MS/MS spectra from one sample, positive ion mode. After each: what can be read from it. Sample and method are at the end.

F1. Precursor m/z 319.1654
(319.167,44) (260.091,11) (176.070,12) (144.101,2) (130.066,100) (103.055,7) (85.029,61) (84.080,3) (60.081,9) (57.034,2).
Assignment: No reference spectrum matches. Formula: undetermined. By mass alone: 103.055 C8H7+, 85.029 C4H5O2+, 60.081 C3H10N+. RT 7.5 min.

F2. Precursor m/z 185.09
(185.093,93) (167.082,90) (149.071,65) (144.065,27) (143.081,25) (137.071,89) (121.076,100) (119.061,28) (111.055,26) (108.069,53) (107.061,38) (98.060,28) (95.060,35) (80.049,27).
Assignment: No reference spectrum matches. Formula: undetermined. By mass alone: 144.065 C6H10NO3+, 143.081 C6H11N2O2+, 111.055 C5H7N2O+, 95.060 C5H7N2+, 80.049 C5H6N+. RT 7.5 min.

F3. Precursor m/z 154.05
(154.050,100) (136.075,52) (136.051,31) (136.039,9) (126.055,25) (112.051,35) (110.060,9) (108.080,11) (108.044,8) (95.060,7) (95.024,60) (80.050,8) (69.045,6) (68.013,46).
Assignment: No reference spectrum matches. Formula: undetermined. By mass alone: 126.055 C6H8NO2+, 112.051 C4H6N3O+, 110.060 C6H8NO+, 108.044 C6H6NO+, 95.024 C4H3N2O+, 80.050 C5H6N+, 68.013 C3H2NO+. RT 7.5 min.

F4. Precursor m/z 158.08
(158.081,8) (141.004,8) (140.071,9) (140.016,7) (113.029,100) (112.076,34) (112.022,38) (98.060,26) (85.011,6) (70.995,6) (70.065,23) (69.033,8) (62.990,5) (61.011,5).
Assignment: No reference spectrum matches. Formula: undetermined. By mass alone: 112.076 C6H10NO+, 98.060 C5H8NO+, 70.065 C4H8N+, 69.033 C4H5O+. RT 7.5 min.

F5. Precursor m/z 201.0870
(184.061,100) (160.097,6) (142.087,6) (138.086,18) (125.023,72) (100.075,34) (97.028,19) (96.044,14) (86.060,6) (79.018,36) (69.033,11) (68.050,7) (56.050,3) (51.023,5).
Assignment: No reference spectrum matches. Formula: undetermined. By mass alone: 142.087 C7H12NO2+, 100.075 C5H10NO+, 97.028 C5H5O2+, 96.044 C5H6NO+, 86.060 C4H8NO+, 79.018 C5H3O+, 69.033 C4H5O+, 68.050 C4H6N+. RT 7.5 min.

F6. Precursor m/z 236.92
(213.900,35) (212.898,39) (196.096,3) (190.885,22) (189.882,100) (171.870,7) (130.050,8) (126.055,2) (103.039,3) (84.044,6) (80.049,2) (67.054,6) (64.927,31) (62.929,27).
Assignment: Likely inorganic or metal-containing ion. Confidence 0.80. RT 7.5 min.

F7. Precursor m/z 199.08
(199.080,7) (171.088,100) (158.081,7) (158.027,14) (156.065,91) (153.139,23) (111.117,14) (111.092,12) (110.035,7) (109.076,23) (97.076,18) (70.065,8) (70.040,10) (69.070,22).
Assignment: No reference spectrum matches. Formula: undetermined. By mass alone: 111.117 C8H15+, 70.040 C2H4N3+, 69.070 C5H9+. RT 7.5 min.

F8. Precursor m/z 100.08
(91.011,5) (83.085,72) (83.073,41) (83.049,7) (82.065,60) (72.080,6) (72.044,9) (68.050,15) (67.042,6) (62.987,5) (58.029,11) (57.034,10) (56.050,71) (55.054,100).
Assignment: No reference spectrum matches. Formula: undetermined. RT 7.5 min.

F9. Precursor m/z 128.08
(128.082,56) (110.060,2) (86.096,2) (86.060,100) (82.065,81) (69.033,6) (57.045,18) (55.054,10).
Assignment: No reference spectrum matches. Formula: undetermined. By mass alone: 86.060 C4H8NO+, 69.033 C4H5O+, 55.054 C4H7+. RT 7.5 min.

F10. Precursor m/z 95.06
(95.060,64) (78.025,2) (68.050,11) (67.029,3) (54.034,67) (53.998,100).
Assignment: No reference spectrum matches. Formula: undetermined. By mass alone: 68.050 C4H6N+, 54.034 C3H4N+. RT 7.6 min.

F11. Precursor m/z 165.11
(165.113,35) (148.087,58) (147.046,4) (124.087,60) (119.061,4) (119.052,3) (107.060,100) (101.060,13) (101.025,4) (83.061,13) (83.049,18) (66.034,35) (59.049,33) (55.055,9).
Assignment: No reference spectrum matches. Formula: undetermined. By mass alone: 83.061 C4H7N2+. RT 7.6 min.

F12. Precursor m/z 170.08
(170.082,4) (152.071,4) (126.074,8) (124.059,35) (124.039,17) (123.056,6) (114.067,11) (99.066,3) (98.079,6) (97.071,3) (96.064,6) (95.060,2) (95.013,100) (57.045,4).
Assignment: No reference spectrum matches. Formula: undetermined. By mass alone: 124.039 C6H6NO2+, 95.013 C5H3O2+. RT 7.6 min.

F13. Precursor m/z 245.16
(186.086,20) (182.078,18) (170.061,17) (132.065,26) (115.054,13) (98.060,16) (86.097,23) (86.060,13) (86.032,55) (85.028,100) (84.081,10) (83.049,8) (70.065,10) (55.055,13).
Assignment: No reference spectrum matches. Formula: undetermined. By mass alone: 98.060 C5H8NO+, 86.097 C5H12N+, 86.060 C4H8NO+, 84.081 C5H10N+, 70.065 C4H8N+. RT 7.6 min.

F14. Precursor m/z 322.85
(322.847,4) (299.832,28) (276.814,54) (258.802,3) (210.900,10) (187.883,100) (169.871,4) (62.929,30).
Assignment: Likely inorganic or metal-containing ion. Confidence 0.80. RT 7.6 min.

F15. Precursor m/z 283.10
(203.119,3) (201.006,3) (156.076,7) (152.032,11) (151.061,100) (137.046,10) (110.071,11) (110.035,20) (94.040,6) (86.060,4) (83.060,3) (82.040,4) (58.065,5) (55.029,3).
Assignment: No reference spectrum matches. Formula: undetermined. By mass alone: 110.071 C5H8N3+, 110.035 C4H4N3O+, 94.040 C4H4N3+, 58.065 C3H8N+. RT 7.6 min.

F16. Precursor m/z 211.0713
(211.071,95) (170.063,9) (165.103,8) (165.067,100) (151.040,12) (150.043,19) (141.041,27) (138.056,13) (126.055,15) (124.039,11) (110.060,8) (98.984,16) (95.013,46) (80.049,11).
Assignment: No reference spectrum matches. Formula: undetermined. By mass alone: 126.055 C6H8NO2+, 124.039 C6H6NO2+, 110.060 C6H8NO+, 95.013 C5H3O2+, 80.049 C5H6N+. RT 7.6 min.

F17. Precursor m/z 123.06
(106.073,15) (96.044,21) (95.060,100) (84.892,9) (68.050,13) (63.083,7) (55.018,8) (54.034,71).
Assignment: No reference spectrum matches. Formula: undetermined. RT 7.6 min.

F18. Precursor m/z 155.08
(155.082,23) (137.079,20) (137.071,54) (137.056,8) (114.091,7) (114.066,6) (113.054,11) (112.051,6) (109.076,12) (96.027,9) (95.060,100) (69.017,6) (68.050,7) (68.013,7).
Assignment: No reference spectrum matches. Formula: undetermined. By mass alone: 114.066 C4H8N3O+, 112.051 C4H6N3O+, 109.076 C6H9N2+, 95.060 C5H7N2+, 68.050 C4H6N+, 68.013 C3H2NO+. RT 7.6 min.

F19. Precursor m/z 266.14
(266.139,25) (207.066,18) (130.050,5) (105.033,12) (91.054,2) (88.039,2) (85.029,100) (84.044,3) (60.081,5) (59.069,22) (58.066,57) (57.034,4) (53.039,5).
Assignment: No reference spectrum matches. Formula: undetermined. By mass alone: 130.050 C5H8NO3+, 85.029 C4H5O2+, 58.066 C3H8N+. RT 7.6 min.

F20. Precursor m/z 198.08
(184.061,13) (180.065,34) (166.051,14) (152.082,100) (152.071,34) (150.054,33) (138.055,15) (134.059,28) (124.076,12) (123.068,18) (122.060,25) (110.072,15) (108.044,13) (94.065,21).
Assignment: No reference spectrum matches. Formula: undetermined. By mass alone: 122.060 C7H8NO+, 110.072 C5H8N3+. RT 7.6 min.

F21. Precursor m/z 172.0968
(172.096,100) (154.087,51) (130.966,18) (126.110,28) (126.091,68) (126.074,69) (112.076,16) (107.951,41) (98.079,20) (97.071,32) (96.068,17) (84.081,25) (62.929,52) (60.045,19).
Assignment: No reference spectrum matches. Formula: undetermined. By mass alone: 126.091 C7H12NO+, 112.076 C6H10NO+, 84.081 C5H10N+, 60.045 C2H6NO+. RT 7.6 min.

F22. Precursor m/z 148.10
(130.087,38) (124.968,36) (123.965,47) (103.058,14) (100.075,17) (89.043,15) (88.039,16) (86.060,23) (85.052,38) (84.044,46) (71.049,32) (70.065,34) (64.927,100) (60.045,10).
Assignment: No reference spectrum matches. Formula: undetermined. RT 7.6 min.

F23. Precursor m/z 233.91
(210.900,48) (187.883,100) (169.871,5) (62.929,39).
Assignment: Likely inorganic or metal-containing ion. Confidence 0.80. RT 7.7 min.

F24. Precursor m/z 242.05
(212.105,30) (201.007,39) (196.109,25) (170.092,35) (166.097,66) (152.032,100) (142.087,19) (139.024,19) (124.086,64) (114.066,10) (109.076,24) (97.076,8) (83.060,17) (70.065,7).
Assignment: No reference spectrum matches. Formula: undetermined. RT 7.7 min.

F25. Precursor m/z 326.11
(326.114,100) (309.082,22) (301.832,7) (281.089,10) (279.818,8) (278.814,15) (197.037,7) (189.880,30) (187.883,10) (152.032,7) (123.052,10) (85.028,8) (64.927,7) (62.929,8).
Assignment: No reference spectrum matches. Formula: undetermined. RT 7.7 min.

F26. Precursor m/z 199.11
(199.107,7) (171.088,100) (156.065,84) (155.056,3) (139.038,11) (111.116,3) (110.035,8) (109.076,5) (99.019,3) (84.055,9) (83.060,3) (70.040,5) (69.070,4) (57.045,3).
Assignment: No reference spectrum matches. Formula: undetermined. RT 7.7 min.

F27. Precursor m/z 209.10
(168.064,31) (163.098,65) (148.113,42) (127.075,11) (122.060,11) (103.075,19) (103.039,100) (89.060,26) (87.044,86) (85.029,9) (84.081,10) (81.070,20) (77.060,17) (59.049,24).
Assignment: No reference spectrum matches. Formula: undetermined. By mass alone: 103.039 C4H7O3+, 89.060 C4H9O2+, 84.081 C5H10N+, 81.070 C6H9+, 77.060 C3H9O2+, 59.049 C3H7O+. RT 7.7 min.

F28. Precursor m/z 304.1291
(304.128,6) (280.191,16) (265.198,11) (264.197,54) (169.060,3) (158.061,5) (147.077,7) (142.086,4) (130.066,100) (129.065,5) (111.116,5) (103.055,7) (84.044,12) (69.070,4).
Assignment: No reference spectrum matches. Formula: undetermined. By mass alone: 147.077 C5H11N2O3+, 130.066 C9H8N+, 103.055 C8H7+, 84.044 C4H6NO+. RT 7.7 min.

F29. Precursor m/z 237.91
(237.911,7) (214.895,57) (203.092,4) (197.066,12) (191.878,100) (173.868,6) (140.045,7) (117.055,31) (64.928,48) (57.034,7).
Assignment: Likely inorganic or metal-containing ion. Confidence 0.80. RT 7.7 min.

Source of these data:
Source: Homo sapiens
Mass spectrometer: Q Exactive
Study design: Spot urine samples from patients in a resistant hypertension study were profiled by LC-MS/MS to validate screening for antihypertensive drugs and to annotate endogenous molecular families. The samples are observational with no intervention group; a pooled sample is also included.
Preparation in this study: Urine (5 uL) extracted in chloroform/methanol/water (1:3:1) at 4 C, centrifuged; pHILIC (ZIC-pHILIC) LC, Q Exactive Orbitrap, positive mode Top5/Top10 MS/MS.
Material: urine
Extract: chloroform/methanol/water (1:3:1)
Smoking: ExSmoker
Clinical group: resistant hypertension patients
Method: pHILIC, Q Exactive, positive mode MS/MS
Title: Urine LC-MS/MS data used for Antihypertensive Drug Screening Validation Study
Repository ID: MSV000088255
